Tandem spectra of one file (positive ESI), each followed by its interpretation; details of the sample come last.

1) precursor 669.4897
59.0630:1 146.9821:1 195.0319:1 446.4268:2 486.4268:20[C30H57NNaO2+] 486.4718:1 610.4180:32[C32H62NNaO6P+ loss of C3H9N] 669.4918:100[C35H71N2NaO6P+ precursor]
ID: Ion C35H71N2NaO6P+, likely [M+Na]+ of C35H71N2O6P; structure open. Likely class: Sphingolipids. It comes off at 4.4 min.

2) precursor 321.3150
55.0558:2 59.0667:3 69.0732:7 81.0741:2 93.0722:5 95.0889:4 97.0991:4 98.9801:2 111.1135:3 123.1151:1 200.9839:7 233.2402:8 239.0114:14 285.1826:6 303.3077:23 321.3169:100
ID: Best ion formula, uncertain: C22H41O+. It comes off at 4.6 min.

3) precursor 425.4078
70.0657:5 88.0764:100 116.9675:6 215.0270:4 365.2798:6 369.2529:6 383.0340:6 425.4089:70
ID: Fragments with one fitting formula: 88.0764 C4H10NO+, 70.0657 C4H8N+. Candidate ion formulas, none certain: C26H53N2O2+ (47% of fragment height). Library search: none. It comes off at 4.6 min.

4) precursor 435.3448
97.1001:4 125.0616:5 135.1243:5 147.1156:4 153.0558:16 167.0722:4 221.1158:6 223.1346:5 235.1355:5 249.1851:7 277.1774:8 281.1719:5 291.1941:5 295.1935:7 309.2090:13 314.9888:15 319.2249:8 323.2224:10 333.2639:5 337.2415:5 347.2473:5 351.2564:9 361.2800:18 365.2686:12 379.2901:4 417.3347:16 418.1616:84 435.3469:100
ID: Best ion formula, uncertain: C27H47O4+. A better scan would help confirm this. It comes off at 4.6 min.

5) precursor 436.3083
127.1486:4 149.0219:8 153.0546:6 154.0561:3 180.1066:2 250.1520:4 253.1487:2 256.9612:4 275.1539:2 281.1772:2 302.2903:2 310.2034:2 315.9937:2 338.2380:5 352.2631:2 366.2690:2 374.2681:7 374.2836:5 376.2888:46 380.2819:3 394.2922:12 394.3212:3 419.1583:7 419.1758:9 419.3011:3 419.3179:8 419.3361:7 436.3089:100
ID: Neutral losses: C2H4O2 to 376.2888. Fragments with one fitting formula: 127.1486 C9H19+. No formula scored well. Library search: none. It comes off at 4.6 min.

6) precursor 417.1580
57.0725:2 83.0505:1 147.0208:2[C5H8O3P+] 147.1168:7[C11H15+] 159.0801:1[C11H11O+] 161.1321:1[C12H17+] 165.0302:1 193.0405:1 205.0413:1 210.9921:1[C5H9O5P2+] 213.1628:1[C16H21+] 215.1432:4[C15H19O+] 223.0518:6[C11H12O3P+] 229.0028:7[C5H11O6P2+] 241.0631:1 243.1745:1[C17H23O+] 271.2054:5 279.1148:8[C15H20O3P+] 287.0235:1[C11H13O5P2+] 297.1262:1 305.0338:5[C11H15O6P2+] 335.1755:12[C19H28O3P+ loss of H3O3P] 361.0949:12[C15H23O6P2+ loss of C4H8] 417.1594:100[C19H31O6P2+ precursor]
ID: Ion C19H31O6P2+, likely [M+H]+ of C19H30O6P2; structure open. It comes off at 4.7 min.
Possible structures for C19H30O6P2 [M+H]+ (probability): CC(C)(C)c1ccc(OP2OCC3(COP(O)OC3)CO2)c(C(C)(C)C)c1, p=49%; none of these, p=51%

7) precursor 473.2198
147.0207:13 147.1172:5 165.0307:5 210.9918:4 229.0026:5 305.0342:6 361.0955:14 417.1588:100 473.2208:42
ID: Neutral losses: C4H8 to 417.1588. Candidate ion formulas, none certain: C23H39O6P2+ (95% of fragment height). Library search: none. It comes off at 4.7 min.

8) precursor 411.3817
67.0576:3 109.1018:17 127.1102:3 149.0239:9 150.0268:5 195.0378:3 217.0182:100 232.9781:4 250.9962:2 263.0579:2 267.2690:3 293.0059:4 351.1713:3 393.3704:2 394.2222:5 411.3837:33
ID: The ion is C26H51O3+. This ion alone may not settle the call. Much of the strong signal is not assigned to this ion. It comes off at 4.7 min.

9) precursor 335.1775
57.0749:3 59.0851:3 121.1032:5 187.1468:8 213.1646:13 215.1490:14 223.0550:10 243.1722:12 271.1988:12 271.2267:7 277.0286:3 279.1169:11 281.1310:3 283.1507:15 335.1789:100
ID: Best ion formula, uncertain: C19H28O3P+. Possibly formed in the source. It comes off at 4.8 min.

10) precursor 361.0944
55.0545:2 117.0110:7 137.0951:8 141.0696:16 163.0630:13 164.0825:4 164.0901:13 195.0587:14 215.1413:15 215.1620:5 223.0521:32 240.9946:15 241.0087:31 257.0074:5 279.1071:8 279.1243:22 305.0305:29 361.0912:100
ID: Fragments with one fitting formula: 141.0696 C11H9+, 55.0545 C4H7+. No formula scored well. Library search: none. It comes off at 4.8 min.

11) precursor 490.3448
249.0678:12[C13H14O3P+] 305.1324:23[C17H22O3P+] 361.1931:56[C21H30O3P+] 417.2561:40[C25H38O3P+ loss of C4H11N] 417.2861:3 473.3173:100[C29H46O3P+ loss of NH3]
ID: Best ion formula, uncertain: C29H49NO3P+. Likely class: Benzene and substituted derivatives. It comes off at 4.8 min.
Possible structures for C29H45O3P [M+NH4]+ (probability): bis(2,4-ditert-butylphenyl) methyl phosphite, COP(Oc1ccc(C(C)(C)C)cc1C(C)(C)C)Oc1ccc(C(C)(C)C)cc1C(C)(C)C, p=30%; CC(C)(C)c1ccc(OP(C)(=O)Oc2ccc(C(C)(C)C)cc2C(C)(C)C)c(C(C)(C)C)c1, p=11%; none of these, p=59%

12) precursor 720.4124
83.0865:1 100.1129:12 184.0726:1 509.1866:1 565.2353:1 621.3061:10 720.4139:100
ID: Fragments with one fitting formula: 100.1129 C6H14N+, 83.0865 C6H11+. Candidate ion formulas, none certain: C39H62NO9S+ (100% of fragment height). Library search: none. It comes off at 4.8 min.

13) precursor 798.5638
124.9969:1 125.0046:1 178.1131:1 178.1335:1 184.0730:23[C5H15NO4P+] 490.5191:1 536.4989:3 621.2976:1 698.5485:3[C40H77NO6P+] 700.5809:1 718.5444:1 780.5590:18[C44H79NO8P+ loss of H2O] 780.6011:4 796.0097:1 798.5605:100[C44H81NO9P+ precursor]
ID: Ion C44H81NO9P+, likely [M+H]+ of C44H80NO9P; structure open. A better scan would help confirm this. It comes off at 4.8 min.

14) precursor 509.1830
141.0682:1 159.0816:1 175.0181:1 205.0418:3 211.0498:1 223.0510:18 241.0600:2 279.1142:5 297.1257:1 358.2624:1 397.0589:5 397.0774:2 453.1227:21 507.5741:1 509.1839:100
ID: Likely metal adduct ion. It comes off at 4.8 min.

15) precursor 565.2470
159.0791:1 205.0428:2 215.1422:2 223.0512:17 241.0606:2 271.2071:4[C19H27O+] 279.1151:11[C15H20O3P+] 297.1255:2 335.1751:6 371.0494:2 397.0629:5[C17H19O7P2+] 453.1224:22[C21H27O7P2+] 509.1863:71[C25H35O7P2+ loss of C4H8] 565.2468:100[C29H43O7P2+ precursor]
ID: Best ion formula, uncertain: C29H43O7P2+. It comes off at 4.8 min.

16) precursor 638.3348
223.0518:4[C11H12O3P+] 271.2056:4 279.1148:5[C15H20O3P+] 335.1773:7 453.1224:9[C21H27O7P2+] 509.1852:31[C25H35O7P2+] 565.2479:23[C29H43O7P2+ loss of C4H11N] 621.3096:100[C33H51O7P2+ loss of NH3] 638.3365:16[C33H54NO7P2+ precursor]
ID: Best ion formula, uncertain: C33H54NO7P2+. It comes off at 4.9 min.
Possible structures for C33H50O7P2 [M+NH4]+ (probability): CC(C)(C)c1ccc(OP2OCC3(CO2)COP(=O)(Oc2ccc(C(C)(C)C)cc2C(C)(C)C)OC3)c(C(C)(C)C)c1, p=39%; none of these, p=61%

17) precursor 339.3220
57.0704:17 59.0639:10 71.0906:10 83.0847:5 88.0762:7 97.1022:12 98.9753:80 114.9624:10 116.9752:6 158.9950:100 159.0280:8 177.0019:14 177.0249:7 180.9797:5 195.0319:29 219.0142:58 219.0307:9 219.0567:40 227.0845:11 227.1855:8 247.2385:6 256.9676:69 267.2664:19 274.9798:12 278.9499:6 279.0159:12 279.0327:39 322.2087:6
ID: Fragments with one fitting formula: 97.1022 C7H13+, 88.0762 C4H10NO+, 57.0704 C4H9+. No formula scored well. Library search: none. It comes off at 5.0 min.

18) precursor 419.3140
57.0725:6 71.0876:17 85.1021:14[C6H13+] 125.0602:3 127.1480:15[C9H19+] 149.0230:100[C8H5O3+] 153.0531:8 167.0470:2 275.1647:22[C17H23O3+] 293.1814:7 314.9863:5 384.3257:4 419.3195:72[C26H43O4+ precursor]
ID: Tentatively Diisononyl phthalate, CC(C)CCCCCCOC(=O)c1ccccc1C(=O)OCCCCCCC(C)C or a related isomer (C26H42O4, [M+H]+). The call may need more than this one scan. It comes off at 5.0 min.
Possible structures for C26H42O4 [M+H]+ (probability): Diisononyl phthalate, CC(C)CCCCCCOC(=O)c1ccccc1C(=O)OCCCCCCC(C)C, p=40%; Bis(3,5,5-trimethylhexyl) phthalate, CC(CCOC(=O)c1ccccc1C(=O)OCCC(C)CC(C)(C)C)CC(C)(C)C, p=6%; none of these, p=54%

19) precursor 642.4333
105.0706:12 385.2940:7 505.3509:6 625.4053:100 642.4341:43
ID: Fragments with one fitting formula: 105.0706 C8H9+. Candidate ion formulas, none certain: C36H61NNaO7+ (87% of fragment height). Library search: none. It comes off at 5.0 min.

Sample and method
Species: Homo sapiens
Run details: method: QTOF positive mode; treatment: electroconvulsive therapy; clinical group: treatment-resistant depression; time: baseline before first ECT; material: blood plasma
Project: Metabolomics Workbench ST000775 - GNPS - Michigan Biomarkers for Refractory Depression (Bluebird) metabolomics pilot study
